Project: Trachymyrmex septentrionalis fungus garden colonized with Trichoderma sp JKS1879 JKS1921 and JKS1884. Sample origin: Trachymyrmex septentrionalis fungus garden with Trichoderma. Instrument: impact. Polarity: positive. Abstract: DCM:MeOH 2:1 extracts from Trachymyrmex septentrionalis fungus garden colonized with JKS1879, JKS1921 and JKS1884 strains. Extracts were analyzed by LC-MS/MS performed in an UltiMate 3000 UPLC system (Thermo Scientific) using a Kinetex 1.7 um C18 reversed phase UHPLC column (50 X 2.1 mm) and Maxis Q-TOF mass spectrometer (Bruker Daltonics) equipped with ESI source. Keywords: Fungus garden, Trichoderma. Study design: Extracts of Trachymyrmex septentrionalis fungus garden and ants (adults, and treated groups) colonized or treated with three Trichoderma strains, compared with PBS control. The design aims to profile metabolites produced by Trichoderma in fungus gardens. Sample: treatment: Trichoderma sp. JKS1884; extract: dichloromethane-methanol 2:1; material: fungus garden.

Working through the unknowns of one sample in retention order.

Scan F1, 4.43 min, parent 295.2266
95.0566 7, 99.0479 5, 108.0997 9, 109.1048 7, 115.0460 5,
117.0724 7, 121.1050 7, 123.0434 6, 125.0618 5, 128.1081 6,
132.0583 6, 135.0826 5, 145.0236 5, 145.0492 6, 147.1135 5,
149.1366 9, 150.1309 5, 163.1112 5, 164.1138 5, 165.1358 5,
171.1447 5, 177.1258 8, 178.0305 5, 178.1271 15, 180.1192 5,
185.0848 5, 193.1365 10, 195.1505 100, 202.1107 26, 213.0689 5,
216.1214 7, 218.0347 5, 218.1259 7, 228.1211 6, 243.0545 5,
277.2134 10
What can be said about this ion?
Ion formula probably C18H31O3+. Some main peaks are unassigned, so the spectrum may be mixed.

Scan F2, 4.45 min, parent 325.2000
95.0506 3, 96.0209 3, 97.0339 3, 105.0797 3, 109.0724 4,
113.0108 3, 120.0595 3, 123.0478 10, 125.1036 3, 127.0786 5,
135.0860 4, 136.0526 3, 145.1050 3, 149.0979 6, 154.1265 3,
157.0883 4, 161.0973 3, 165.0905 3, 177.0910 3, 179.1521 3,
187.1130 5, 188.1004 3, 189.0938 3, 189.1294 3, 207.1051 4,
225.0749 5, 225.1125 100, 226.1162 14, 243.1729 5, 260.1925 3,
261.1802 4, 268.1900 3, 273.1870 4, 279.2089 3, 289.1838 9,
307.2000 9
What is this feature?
Ion formula probably C18H29O5+.
Fragment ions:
- 225.1125: C12H17O4+
- 149.0979: C10H13O+

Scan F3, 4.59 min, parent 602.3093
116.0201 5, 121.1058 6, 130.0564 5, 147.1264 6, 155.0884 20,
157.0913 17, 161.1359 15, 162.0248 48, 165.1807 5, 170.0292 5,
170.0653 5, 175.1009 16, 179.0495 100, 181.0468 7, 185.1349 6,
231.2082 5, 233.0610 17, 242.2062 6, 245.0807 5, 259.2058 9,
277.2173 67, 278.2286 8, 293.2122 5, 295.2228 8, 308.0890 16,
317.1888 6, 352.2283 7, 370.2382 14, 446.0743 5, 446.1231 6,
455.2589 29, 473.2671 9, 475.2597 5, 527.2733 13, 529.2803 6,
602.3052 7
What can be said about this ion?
Likely formula C28H47N3O9S ([M+H]+, ion C28H48N3O9S+). Likely class: Carboxylic acids and derivatives.
Fragment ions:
- 527.2733: C27H43O8S+ (CH5N3O lost)
- 446.1231: C17H24N3O9S+
- 352.2283: C15H34N3O4S+
- 293.2122: C18H29O3+
- 278.2286: C13H32N3OS+
- 277.2173: C18H29O2+
- 231.2082: C12H27N2O2+
- 185.1349: C14H17+
- 181.0468: C4H9N2O6+
- 175.1009: C11H13NO+•
- 170.0653: C8H12NOS+
- 162.0248: C8H6N2S+•
- 161.1359: C9H21S+

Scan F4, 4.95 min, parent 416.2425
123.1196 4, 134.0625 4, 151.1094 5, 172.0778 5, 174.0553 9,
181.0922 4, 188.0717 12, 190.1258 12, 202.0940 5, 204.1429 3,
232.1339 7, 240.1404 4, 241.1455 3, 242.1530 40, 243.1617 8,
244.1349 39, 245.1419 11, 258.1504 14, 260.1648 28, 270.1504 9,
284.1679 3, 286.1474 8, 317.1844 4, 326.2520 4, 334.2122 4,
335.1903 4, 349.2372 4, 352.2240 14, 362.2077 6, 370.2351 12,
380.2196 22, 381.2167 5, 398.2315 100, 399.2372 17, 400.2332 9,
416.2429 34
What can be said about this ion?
The ion is C24H34NO5+.

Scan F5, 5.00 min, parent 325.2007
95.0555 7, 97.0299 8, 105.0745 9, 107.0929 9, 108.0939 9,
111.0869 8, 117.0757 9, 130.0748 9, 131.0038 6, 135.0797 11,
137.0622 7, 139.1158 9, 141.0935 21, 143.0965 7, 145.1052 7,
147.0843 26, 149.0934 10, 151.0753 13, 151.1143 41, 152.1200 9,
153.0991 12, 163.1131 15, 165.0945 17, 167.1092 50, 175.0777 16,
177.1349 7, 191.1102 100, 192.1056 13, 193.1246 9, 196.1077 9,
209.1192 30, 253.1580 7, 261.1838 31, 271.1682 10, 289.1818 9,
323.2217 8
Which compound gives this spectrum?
Ion formula probably C18H29O5+. This scan alone may not settle the call. Some main peaks are unassigned, so the spectrum may be mixed.

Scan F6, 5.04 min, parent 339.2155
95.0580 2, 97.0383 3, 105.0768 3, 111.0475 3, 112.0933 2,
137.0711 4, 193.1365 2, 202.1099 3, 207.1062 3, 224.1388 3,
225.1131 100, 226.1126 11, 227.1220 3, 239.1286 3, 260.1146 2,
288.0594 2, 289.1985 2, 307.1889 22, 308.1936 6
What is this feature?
Likely formula C19H30O5 ([M+H]+, ion C19H31O5+). This scan alone may not settle the call.
Fragment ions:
- 225.1131: C12H17O4+

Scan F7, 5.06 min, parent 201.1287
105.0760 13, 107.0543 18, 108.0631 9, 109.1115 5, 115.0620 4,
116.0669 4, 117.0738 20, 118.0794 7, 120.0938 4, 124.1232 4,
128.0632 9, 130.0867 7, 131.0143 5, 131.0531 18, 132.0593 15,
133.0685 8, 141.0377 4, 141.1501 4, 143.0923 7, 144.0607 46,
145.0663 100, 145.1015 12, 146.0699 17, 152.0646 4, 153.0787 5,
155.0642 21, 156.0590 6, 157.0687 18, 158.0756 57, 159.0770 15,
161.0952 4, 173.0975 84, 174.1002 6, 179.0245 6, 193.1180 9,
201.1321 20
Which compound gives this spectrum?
Ion formula probably C14H17O+. The call may need more than this one scan. Some main peaks are unassigned, so the spectrum may be mixed.

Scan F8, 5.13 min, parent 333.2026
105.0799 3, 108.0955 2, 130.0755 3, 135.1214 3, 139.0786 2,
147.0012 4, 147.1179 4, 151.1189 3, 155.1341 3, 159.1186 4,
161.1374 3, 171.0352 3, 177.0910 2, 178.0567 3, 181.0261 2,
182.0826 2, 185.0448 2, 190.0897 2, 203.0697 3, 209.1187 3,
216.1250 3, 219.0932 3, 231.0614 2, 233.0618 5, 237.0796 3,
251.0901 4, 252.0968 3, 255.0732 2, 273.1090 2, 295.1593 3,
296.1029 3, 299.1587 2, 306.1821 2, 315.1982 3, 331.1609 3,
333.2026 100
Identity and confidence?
The ion is C18H30NaO4+. Another ion of the same compound would help confirm this.

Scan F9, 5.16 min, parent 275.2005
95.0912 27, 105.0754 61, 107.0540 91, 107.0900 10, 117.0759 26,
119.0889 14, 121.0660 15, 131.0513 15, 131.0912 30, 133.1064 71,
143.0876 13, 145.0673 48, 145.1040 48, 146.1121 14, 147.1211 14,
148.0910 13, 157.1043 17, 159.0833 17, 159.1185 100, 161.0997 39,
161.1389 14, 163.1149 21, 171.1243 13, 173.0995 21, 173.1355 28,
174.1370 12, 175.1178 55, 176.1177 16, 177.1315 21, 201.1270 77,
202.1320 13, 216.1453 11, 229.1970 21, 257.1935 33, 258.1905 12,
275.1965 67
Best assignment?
Neutral losses: CH2O2 to 229.1970. Small ions: 159.1185 C12H15+. No formula scored well. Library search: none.

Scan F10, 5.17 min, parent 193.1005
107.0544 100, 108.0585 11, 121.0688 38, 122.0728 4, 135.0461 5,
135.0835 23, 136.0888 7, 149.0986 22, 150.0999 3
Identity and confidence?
Candidate ion formulas, none certain: C7H17N2O2S+ (score 0.21, explains 50%). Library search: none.

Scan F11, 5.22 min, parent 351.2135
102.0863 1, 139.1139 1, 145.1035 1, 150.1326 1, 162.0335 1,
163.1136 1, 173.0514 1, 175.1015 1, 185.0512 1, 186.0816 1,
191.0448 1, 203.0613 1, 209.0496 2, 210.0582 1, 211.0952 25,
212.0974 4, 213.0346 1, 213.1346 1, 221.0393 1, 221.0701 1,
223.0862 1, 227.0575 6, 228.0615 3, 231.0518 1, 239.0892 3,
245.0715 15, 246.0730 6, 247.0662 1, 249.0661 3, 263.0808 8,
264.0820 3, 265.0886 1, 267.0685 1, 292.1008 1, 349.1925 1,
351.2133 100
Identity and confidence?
A weak lead: FA 18:2;O3, C18H32O5, [M+Na]+.

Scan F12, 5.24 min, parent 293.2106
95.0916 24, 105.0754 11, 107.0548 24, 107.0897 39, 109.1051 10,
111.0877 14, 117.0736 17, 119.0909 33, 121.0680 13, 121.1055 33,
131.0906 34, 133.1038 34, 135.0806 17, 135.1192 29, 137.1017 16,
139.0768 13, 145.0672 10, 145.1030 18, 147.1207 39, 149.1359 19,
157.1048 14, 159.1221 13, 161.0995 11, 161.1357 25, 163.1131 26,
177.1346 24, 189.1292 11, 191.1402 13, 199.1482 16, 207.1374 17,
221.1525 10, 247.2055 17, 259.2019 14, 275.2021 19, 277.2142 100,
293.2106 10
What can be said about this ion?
The ion is C18H29O3+. Some main peaks are unassigned, so the spectrum may be mixed.

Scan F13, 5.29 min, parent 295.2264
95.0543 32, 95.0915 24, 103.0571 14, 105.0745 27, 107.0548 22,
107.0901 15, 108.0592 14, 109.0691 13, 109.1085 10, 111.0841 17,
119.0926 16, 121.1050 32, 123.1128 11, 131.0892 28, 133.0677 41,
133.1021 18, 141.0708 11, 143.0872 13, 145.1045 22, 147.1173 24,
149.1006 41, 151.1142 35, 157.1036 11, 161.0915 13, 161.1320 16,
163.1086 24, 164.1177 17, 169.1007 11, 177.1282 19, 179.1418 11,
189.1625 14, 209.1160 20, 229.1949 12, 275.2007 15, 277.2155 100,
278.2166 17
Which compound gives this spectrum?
The ion is C18H31O3+. Some main peaks are unassigned, so the spectrum may be mixed.

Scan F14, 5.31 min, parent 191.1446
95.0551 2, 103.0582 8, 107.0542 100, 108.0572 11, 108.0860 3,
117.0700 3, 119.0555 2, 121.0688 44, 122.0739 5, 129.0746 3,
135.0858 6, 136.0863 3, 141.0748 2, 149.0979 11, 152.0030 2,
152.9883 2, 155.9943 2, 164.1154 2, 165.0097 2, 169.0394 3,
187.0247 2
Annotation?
Neutral losses: C3H6 to 149.0979. Small ions: 149.0979 C10H13O+. No formula scored well. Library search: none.

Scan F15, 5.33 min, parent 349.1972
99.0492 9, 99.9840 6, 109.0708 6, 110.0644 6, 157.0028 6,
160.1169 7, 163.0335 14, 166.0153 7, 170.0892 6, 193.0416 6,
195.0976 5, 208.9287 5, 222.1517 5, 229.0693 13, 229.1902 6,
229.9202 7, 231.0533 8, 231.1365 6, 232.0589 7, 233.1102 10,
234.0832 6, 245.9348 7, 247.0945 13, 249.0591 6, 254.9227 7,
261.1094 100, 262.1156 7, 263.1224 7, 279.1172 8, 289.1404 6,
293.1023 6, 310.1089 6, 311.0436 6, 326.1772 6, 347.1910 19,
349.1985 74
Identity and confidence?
Ion formula probably C18H30NaO5+. Another ion of the same compound would help confirm this.
Fragment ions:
- 349.1985: precursor
- 289.1404: C15H22NaO4+ (C3H8O lost)
- 261.1094: C13H18NaO4+ (C5H12O lost)
- 247.0945: C12H16NaO4+
- 231.1365: C13H20NaO2+

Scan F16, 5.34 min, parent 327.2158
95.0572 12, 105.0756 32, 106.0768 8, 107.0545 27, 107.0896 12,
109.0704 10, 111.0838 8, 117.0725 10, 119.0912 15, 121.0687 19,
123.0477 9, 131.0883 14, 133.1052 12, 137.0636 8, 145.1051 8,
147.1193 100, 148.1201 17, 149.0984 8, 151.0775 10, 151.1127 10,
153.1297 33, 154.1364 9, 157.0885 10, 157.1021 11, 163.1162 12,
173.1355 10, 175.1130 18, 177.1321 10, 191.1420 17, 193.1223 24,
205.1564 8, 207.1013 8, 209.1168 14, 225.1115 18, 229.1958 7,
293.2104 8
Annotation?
Ion formula probably C18H31O5+. Another ion of the same compound would help confirm this. Some main peaks are unassigned, so the spectrum may be mixed.
